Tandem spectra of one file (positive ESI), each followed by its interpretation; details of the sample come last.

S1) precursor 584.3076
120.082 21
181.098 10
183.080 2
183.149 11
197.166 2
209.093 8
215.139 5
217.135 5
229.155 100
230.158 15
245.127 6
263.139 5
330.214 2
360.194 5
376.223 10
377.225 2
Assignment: C30H42N5O7+; most likely C30H41N5O7 as [M+H]+. No structure assigned. RT = 351 s.
Annotated peaks: 360.194 C19H26N3O4+ | 229.155 C11H21N2O3+ | 217.135 C13H17N2O+ | 215.139 C10H19N2O3+ | 209.093 C10H13N2O3+ | 183.149 C10H19N2O+ | 181.098 C9H13N2O2+

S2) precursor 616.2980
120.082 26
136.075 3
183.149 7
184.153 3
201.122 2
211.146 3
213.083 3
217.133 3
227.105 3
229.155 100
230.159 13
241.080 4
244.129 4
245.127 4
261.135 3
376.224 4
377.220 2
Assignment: C30H42N5O9+; most likely C30H41N5O9 as [M+H]+. No structure assigned. RT = 354 s.
Annotated peaks: 376.224 C20H30N3O4+ | 229.155 C11H21N2O3+ | 183.149 C10H19N2O+ | 120.082 C8H10N+
Candidates for C30H41N5O9 [M+H]+, with the chance of each: CCC(C)C(NC(=O)C1CCCN1C(=O)C(Cc1ccccc1)NC(=O)C(CCC(=O)O)NC(=O)C1CCC(=O)N1)C(=O)O (in silico): 7% | CC(C)CC(NC(=O)C1CCCN1C(=O)C(Cc1ccccc1)NC(=O)C(CCC(=O)O)NC(=O)C1CCC(=O)N1)C(=O)O (in silico): 4% | something else: 89%

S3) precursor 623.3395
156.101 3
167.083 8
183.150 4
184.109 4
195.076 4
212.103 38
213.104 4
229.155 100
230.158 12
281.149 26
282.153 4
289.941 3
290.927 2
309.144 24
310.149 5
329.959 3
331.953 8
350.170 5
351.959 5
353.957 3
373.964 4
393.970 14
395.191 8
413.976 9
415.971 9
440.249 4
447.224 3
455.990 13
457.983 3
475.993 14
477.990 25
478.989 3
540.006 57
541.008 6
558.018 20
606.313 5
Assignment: C29H47N6O9+; most likely C29H46N6O9 as [M+H]+. No structure assigned. Another ion of the same compound would help confirm this. RT = 355 s.
Annotated peaks: 606.313 C29H44N5O9+ | 229.155 C11H21N2O3+ | 212.103 C9H14N3O3+ | 183.150 C10H19N2O+ | 167.083 C8H11N2O2+

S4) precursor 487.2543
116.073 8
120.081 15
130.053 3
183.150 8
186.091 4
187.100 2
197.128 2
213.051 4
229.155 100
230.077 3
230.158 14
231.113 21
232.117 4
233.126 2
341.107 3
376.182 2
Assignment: C25H35N4O6+; most likely C25H34N4O6 as [M+H]+. No structure assigned. RT = 356 s.
Annotated peaks: 231.113 C13H15N2O2+ | 229.155 C11H21N2O3+ | 213.051 C8H9N2O5+ | 183.150 C10H19N2O+ | 120.081 C8H10N+
Candidates for C25H34N4O6 [M+H]+, with the chance of each: CC(C)CC(NC(=O)C1CCCN1C(=O)C(Cc1ccccc1)NC(=O)C1CCC(=O)N1)C(=O)O (in silico): 8% | CCC(C)C(NC(=O)C1CCCN1C(=O)C(Cc1ccccc1)NC(=O)C1CCC(=O)N1)C(=O)O (in silico): 8% | something else: 84%

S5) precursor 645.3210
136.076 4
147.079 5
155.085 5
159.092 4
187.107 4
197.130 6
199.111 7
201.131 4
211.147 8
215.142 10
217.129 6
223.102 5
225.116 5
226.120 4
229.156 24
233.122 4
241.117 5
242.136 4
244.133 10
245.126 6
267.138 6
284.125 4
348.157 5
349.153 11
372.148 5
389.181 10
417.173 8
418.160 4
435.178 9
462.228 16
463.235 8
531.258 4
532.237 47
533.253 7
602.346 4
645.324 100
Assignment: C29H46N6NaO9+; most likely C29H46N6O9 as [M+Na]+. No structure assigned. This scan alone may not settle the call. RT = 357 s.
Annotated peaks: 645.324 C29H46N6NaO9+ (precursor) | 532.237 C23H35N5NaO8+ | 284.125 C12H18N3O5+ | 267.138 C18H19O2+ | 233.122 C6H18N4NaO4+ | 229.156 C11H21N2O3+ | 217.129 C6H18N4NaO3+ | 215.142 C13H20NaO+ | 199.111 C12H13N3+• | 159.092 C10H11N2+ | 155.085 C12H11+ | 147.079 C8H12NaO+ | 136.076 C8H10NO+

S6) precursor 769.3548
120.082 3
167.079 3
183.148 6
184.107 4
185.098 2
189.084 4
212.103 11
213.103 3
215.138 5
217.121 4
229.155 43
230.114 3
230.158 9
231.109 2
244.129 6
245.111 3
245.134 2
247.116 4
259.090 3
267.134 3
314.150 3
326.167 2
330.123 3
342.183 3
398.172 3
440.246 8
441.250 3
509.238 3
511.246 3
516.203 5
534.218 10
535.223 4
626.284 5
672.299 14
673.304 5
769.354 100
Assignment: Ion formula probably C39H50N6NaO9+. Another ion of the same compound would help confirm this. RT = 358 s.
Annotated peaks: 769.354 C39H50N6NaO9+ (precursor) | 534.218 C22H33N5NaO9+ | 314.150 C17H20N3O3+ | 230.114 C9H16N3O4+ | 229.155 C11H21N2O3+ | 215.138 C8H20N2NaO3+ | 213.103 C13H13N2O+ | 212.103 C9H14N3O3+ | 167.079 C6H12N2NaO2+ | 120.082 C8H10N+

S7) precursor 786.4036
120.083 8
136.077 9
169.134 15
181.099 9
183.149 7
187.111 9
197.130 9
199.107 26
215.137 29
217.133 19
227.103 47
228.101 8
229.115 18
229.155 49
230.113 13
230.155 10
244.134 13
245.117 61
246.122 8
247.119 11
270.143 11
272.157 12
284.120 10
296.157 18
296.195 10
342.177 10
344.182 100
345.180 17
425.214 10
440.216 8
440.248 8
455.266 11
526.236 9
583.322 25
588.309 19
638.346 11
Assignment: C38H56N7O11+; most likely C38H55N7O11 as [M+H]+. No structure assigned. This scan alone may not settle the call. RT = 361 s.
Annotated peaks: 588.309 C34H42N3O6+ | 583.322 C29H47N2O10+ | 296.157 C9H22N5O6+ | 272.157 C7H22N5O6+ | 244.134 C15H18NO2+ | 229.155 C11H21N2O3+ | 229.115 C5H17N4O6+ | 227.103 C10H15N2O4+ | 169.134 C9H17N2O+ | 136.077 C8H10NO+

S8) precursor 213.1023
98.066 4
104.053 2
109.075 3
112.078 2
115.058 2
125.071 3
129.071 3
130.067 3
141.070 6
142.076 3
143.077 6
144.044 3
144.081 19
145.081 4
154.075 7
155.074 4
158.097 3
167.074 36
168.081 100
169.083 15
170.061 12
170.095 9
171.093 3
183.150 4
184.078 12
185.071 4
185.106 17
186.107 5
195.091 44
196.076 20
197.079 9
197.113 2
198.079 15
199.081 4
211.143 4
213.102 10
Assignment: Neutral losses: NH3 to 196.076, CH3NO to 168.081. Small ions: 144.081 C10H10N+, 141.070 C11H9+. RT = 362 s

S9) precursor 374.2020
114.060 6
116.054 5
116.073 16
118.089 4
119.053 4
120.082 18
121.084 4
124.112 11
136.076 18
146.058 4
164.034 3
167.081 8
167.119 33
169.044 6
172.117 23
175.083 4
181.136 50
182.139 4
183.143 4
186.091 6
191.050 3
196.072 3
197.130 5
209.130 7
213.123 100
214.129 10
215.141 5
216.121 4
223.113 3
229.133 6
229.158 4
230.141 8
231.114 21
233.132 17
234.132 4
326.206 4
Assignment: Small ions: 167.119 C9H15N2O+, 136.076 C8H10NO+, 124.112 C8H14N+. Commonly read as 136.076 (tyrosine immonium), though other structures fit. RT = 362 s

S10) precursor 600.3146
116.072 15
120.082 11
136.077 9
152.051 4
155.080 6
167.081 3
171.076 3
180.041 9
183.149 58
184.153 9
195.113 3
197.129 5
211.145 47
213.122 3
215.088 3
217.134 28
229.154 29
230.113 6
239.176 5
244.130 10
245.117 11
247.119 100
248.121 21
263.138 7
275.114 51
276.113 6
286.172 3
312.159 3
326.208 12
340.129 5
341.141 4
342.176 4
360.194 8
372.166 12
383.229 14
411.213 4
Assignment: Small ions: 136.077 C8H10NO+, 120.082 C8H10N+, 116.072 C5H10NO2+. RT = 363 s

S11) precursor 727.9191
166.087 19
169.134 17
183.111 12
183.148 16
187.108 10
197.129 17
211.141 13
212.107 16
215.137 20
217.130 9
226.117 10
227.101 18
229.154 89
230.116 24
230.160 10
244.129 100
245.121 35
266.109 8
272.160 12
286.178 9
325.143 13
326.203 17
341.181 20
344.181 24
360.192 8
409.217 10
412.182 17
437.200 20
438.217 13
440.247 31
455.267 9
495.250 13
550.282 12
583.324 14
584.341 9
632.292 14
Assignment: Small ions: 169.134 C9H17N2O+, 166.087 C9H12NO2+. RT = 363 s

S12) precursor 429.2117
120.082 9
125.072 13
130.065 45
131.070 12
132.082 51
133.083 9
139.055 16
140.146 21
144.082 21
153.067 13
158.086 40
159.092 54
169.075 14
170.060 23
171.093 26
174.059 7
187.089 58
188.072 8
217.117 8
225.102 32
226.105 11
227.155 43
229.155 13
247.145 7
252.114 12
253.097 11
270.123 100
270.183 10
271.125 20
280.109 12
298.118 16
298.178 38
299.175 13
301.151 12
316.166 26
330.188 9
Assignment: C22H29N4O5+; most likely C22H28N4O5 as [M+H]+. No structure assigned. RT = 364 s.
Annotated peaks: 316.166 C17H22N3O3+ | 301.151 C12H21N4O5+ | 299.175 C18H23N2O2+ | 298.178 C14H24N3O4+ | 280.109 C16H14N3O2+ | 270.123 C12H18N2O5+• | 253.097 C15H13N2O2+ | 252.114 C15H14N3O+ | 247.145 C14H19N2O2+ | 229.155 C11H21N2O3+ | 227.155 C15H19N2+ | 225.102 C14H13N2O+ | 188.072 C11H10NO2+ | 171.093 C11H11N2+ | 159.092 C10H11N2+ | 153.067 C7H9N2O2+ | 139.055 C11H7+ | 132.082 C9H10N+ | 130.065 C9H8N+
Candidates for C22H28N4O5 [M+H]+, with the chance of each: CC(C)CC(NC(=O)C(Cc1c[nH]c2ccccc12)NC(=O)C1CCC(=O)N1)C(=O)O (in silico): 8% | CCC(C)C(NC(=O)C(Cc1c[nH]c2ccccc12)NC(=O)C1CCC(=O)N1)C(=O)O (in silico): 4% | something else: 88%

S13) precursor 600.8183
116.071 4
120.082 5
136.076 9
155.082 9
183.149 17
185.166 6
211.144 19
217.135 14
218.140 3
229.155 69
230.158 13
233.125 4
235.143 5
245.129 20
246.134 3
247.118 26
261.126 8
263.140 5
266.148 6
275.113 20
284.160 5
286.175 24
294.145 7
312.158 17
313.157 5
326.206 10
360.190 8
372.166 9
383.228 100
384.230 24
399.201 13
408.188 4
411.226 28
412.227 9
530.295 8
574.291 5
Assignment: Small ions: 155.082 C7H11N2O2+, 136.076 C8H10NO+. RT = 364 s

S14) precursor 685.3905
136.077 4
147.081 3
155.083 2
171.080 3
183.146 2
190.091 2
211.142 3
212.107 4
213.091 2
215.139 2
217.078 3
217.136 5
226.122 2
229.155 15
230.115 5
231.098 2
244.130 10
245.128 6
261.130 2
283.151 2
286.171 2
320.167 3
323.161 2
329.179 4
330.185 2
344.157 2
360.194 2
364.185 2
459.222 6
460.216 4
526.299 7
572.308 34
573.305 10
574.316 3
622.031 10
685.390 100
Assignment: C33H54N6NaO8+; most likely C33H54N6O8 as [M+Na]+. No structure assigned. Another ion of the same compound would help confirm this. RT = 368 s.
Annotated peaks: 685.390 C33H54N6NaO8+ (precursor) | 574.316 C30H44N3O8+ | 460.216 C20H31N5NaO6+ | 344.157 C13H22N5O6+ | 320.167 C21H22NO2+ | 261.130 C6H18N6NaO4+ | 245.128 C12H18N2NaO2+ | 244.130 C10H18N3O4+ | 229.155 C11H21N2O3+ | 226.122 C13H17NNaO+ | 215.139 C10H19N2O3+ | 213.091 C14H13O2+ | 212.107 C14H14NO+ | 211.142 C9H20N2NaO2+ | 171.080 C12H11O+ | 155.083 C7H11N2O2+ | 147.081 C10H11O+

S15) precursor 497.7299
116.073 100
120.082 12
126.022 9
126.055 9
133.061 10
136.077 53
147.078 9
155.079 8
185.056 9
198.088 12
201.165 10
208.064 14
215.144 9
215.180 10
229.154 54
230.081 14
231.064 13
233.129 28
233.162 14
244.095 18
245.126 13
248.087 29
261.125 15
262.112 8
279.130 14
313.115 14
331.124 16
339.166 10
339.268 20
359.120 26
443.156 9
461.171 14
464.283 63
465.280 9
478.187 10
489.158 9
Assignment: Small ions: 136.077 C8H10NO+, 126.055 C6H8NO2+. Commonly read as 136.077 (tyrosine immonium), though other structures fit. RT = 370 s

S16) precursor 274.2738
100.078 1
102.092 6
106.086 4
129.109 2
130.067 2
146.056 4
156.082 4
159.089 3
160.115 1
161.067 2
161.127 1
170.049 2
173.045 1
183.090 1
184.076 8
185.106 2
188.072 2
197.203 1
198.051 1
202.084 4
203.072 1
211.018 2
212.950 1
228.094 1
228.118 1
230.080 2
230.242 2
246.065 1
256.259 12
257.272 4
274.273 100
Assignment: Small ions: 102.092 C5H12NO+. RT = 373 s

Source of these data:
Mass spectrometer: maXis
Study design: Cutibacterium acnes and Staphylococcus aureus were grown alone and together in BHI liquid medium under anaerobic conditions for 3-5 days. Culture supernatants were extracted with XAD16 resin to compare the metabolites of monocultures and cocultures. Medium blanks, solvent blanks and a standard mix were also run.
Run details: run type: medium control; method: C18 reversed phase, ESI positive, maXis Q-TOF; medium: BHI liquid medium
Project: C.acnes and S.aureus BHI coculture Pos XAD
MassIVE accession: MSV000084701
